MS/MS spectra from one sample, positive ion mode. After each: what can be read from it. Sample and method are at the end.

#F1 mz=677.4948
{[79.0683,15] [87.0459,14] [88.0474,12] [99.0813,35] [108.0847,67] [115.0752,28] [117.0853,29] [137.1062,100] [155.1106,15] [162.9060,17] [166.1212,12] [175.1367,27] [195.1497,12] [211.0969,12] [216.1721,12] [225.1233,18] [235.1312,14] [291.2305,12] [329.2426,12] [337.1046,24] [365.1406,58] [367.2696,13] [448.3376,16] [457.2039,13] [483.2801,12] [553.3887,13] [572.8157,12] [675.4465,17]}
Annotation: Small ions: 99.0813 C6H11O+. No formula scored well. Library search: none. tR 7.9 min.

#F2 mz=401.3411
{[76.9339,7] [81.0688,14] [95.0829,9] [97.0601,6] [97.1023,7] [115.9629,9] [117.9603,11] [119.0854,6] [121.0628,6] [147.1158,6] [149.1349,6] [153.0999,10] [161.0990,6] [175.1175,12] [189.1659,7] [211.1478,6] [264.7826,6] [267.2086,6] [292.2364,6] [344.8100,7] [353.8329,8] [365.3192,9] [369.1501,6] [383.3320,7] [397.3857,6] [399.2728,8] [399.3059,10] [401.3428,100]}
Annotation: Best ion formula, uncertain: C27H45O2+. This scan alone may not settle the call. tR 7.8 min.

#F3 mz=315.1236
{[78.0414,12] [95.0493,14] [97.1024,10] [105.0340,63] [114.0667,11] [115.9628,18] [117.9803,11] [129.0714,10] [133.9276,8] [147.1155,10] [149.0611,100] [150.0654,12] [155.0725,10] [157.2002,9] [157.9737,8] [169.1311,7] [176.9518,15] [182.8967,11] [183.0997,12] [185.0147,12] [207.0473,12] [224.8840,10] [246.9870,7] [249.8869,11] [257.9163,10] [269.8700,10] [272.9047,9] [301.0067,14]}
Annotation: Best ion formula, uncertain: C18H19O5+. tR 7.8 min.

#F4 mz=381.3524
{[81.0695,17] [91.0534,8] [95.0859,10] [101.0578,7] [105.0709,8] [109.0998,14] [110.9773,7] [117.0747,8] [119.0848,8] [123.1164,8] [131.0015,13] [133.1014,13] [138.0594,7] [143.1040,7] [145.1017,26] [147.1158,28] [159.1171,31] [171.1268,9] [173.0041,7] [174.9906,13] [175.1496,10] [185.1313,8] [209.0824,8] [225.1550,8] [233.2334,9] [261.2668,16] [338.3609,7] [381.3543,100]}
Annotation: Best ion formula, uncertain: C28H45+. tR 7.9 min.

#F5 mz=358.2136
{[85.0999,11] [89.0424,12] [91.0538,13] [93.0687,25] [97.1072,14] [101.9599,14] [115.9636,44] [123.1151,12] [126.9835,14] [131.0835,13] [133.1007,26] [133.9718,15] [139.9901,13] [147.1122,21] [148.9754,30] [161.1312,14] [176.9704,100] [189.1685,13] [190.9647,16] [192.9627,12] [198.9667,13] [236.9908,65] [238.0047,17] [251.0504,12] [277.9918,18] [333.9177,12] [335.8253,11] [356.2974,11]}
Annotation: Small ions: 133.1007 C10H13+, 91.0538 C7H7+. No formula scored well. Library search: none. tR 8.0 min.

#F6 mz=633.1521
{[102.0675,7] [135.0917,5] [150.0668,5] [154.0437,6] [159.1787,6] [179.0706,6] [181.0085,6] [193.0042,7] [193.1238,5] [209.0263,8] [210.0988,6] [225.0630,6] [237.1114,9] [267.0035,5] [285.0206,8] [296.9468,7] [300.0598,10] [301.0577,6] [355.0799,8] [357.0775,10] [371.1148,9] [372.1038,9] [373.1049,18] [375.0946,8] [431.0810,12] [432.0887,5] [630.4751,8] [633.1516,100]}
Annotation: Small ions: 135.0917 C8H11N2+. No formula scored well. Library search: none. tR 7.9 min.

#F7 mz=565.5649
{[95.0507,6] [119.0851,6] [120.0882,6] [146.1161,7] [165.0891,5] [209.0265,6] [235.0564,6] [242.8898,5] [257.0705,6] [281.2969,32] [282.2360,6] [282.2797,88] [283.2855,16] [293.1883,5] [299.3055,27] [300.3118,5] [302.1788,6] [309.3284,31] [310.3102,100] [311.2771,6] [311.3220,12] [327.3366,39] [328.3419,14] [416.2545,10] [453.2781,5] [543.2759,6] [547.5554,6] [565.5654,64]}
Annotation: [M+H]+ of C36H72N2O2; a weak lead is N-[2-(hexadecanoylamino)ethyl]octadecanamide, CCCCCCCCCCCCCCCCCC(=O)NCCNC(=O)CCCCCCCCCCCCCCC or something close to it. (p = 0.70). tR 8.0 min.
Fragment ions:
  565.5654 C36H73N2O2+ precursor
  547.5554 C36H71N2O+ (loss of H2O)
  327.3366 C20H43N2O+
  310.3102 C20H40NO+
  309.3284 C20H41N2+
  299.3055 C18H39N2O+
  282.2797 C18H36NO+
  281.2969 C18H37N2+
  119.0851 C9H11+
Candidates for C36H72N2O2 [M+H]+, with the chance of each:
  N-[2-(hexadecanoylamino)ethyl]octadecanamide, CCCCCCCCCCCCCCCCCC(=O)NCCNC(=O)CCCCCCCCCCCCCCC: 0.70
  not listed: 0.30

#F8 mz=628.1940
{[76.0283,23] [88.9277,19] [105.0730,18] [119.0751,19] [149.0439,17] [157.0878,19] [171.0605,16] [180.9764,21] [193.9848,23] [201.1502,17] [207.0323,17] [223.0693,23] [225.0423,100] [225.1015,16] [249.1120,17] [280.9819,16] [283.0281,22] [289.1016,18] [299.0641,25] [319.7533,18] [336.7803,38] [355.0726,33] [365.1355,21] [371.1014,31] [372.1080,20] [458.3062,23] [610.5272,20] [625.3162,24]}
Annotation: Reads as siloxane background ion. This scan alone may not settle the call. (p = 0.93). tR 8.0 min.

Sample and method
Source: Homo sapiens
Acquired on: maXis
Study design: Fecal metabolomics of infants, comparing those who responded to rotavirus vaccine with those who did not. Stool extracts were profiled by untargeted LC-MS/MS alongside blanks and pooled QC samples.
Run details: extract: 90% ethanol; treatment: antibiotic use: <6 months; cesarean delivery: No; material: stool; clinical group: rotavirus vaccine responder
Study: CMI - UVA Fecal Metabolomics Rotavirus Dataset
Tags: CMI, GNPS, Fecal, Metabolomics
